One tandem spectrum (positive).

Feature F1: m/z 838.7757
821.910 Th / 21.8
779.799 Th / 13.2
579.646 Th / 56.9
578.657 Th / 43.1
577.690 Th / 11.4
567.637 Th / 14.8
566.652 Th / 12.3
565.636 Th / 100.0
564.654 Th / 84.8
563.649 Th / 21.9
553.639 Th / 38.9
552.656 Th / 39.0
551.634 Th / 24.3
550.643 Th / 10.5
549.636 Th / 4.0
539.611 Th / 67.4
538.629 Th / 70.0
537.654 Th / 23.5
Tentative composition C52H102NO6+. What was isolated is the M+2 isotope of that ion. RT 70.8 min.

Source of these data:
Organism or sample type: Papio anubis
Mass spectrometer: LTQ Orbitrap Velos (Thermo Scientific)
Study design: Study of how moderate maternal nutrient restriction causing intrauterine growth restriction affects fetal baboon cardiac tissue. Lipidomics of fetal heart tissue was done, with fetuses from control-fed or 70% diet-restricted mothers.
Preparation in this study: Lipid extraction from fetal left ventricle tissue; nanoACQUITY UPLC HSS T3 reverse-phase column, positive ESI, LTQ Orbitrap Velos, m/z 200-2000.
Run details: material: fetal cardiac tissue
Title: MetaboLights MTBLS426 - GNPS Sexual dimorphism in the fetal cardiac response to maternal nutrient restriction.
Keywords: Papio anubis
